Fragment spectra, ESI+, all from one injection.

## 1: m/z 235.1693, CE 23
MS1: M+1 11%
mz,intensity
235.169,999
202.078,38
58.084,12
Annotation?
Ion formula probably C15H23O2+. This scan alone may not settle the call. Observed at 1649 s.

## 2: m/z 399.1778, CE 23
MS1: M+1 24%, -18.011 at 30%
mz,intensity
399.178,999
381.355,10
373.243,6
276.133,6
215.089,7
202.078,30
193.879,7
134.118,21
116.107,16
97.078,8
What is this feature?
Ion formula probably C21H28NaO6+. Another ion of the same compound would help confirm this. Observed at 1650 s.

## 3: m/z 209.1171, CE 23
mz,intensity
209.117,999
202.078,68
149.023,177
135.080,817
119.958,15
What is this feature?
Ion C12H17O3+, likely [M+H]+ of C12H16O3; structure open. Observed at 1651 s.
Peaks: 135.080 = C9H11O+ | 209.117 = C12H17O3+ (precursor)

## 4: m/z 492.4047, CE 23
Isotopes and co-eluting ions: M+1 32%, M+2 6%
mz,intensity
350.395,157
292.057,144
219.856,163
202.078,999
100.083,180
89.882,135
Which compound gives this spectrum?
Ion formula probably C30H54NO4+. This scan alone may not settle the call. Observed at 1651 s.

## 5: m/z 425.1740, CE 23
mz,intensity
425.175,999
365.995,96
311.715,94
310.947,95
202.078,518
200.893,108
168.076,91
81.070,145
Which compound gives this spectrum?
Candidate ion formulas, none certain: C28H25O4+, score 0.12. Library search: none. The spectrum may be mixed. Observed at 1651 s.

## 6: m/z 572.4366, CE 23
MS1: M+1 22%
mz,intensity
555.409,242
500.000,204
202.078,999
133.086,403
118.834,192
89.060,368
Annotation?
Ion formula probably C28H62NO10+. This scan alone may not settle the call. Observed at 1651 s.

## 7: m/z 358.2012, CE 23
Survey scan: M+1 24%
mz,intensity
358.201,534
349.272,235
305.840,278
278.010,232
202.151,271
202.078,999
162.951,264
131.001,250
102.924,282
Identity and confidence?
Ion formula probably C21H28NO4+. This scan alone may not settle the call. Observed at 1652 s.

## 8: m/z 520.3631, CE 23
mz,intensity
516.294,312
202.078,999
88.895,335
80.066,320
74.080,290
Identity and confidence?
Ion formula probably C30H50NO6+. Much of the strong signal is not assigned to this ion. The spectrum may be mixed. Observed at 1652 s.

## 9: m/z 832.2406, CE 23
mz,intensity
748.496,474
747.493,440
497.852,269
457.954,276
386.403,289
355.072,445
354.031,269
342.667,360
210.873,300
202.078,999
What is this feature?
Likely siloxane background ion. This scan alone may not settle the call. Observed at 1653 s.

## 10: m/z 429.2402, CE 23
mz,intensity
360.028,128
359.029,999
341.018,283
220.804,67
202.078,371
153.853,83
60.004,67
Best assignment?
Likely siloxane background ion. The spectrum may be mixed. Observed at 1654 s.

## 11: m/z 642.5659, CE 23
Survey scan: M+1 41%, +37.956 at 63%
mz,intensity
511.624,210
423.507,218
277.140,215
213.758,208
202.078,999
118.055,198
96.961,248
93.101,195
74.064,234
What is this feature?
Ion formula probably C38H76NO6+. This scan alone may not settle the call. Much of the strong signal is not assigned to this ion. Observed at 1654 s.

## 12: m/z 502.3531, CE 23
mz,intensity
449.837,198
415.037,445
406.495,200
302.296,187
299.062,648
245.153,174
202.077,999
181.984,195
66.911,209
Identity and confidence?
Likely siloxane background ion. The spectrum may be mixed. Observed at 1654 s.

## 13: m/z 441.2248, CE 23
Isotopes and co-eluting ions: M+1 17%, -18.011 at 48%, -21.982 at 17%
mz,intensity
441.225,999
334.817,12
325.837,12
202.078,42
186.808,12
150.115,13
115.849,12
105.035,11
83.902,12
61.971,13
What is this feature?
Ion formula probably C24H34NaO6+. Another ion of the same compound would help confirm this. Observed at 1655 s.

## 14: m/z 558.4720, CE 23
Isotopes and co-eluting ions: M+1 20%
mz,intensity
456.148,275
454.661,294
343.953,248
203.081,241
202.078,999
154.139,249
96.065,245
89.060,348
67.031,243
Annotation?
Ion formula probably C32H64NO6+. This scan alone may not settle the call. Observed at 1656 s.

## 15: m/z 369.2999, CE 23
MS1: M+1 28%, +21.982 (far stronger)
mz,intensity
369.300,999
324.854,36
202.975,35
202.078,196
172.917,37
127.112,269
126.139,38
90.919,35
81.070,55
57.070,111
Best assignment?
Ion formula probably C22H41O4+. Observed at 1656 s.
Possible structures for C22H40O4 [M+H]+ (probability): [2-(2-propylpentanoyloxy)cyclohexyl] 2-propylpentanoate, CCCC(CCC)C(=O)OC1CCCCC1OC(=O)C(CCC)CCC 0.06 | [(1R,2R)-2-octanoyloxycyclohexyl] octanoate, CCCCCCCC(=O)OC1CCCCC1OC(=O)CCCCCCC 0.06 | [2-(2-ethylhexanoyloxy)cyclohexyl] 2-ethylhexanoate, CCCCC(CC)C(=O)OC1CCCCC1OC(=O)C(CC)CCCC 0.06 | [3-(2-ethylhexanoyloxy)cyclohexyl] 2-ethylhexanoate, CCCCC(CC)C(=O)OC1CCCC(OC(=O)C(CC)CCCC)C1 0.05 | (4-octanoyloxycyclohexyl) octanoate, CCCCCCCC(=O)OC1CCC(OC(=O)CCCCCCC)CC1 0.04 | none of these 0.73
Peaks: 57.070 = C4H9+ | 81.070 = C6H9+ | 127.112 = C8H15O+ | 369.300 = C22H41O4+ (precursor)

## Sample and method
Species: Homo sapiens
Instrument: Thermo Orbitrap Exploris 240
Preparation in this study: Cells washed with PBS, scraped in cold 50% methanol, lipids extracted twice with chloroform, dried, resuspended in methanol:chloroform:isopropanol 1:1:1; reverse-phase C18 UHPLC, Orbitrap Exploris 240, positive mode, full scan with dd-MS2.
Time: 24 hours post infection
Strain: HFF-hTERT fibroblasts
Treatment: HCMV infection (TB40/E-GFP)
Material: cultured fibroblast cells
Sample: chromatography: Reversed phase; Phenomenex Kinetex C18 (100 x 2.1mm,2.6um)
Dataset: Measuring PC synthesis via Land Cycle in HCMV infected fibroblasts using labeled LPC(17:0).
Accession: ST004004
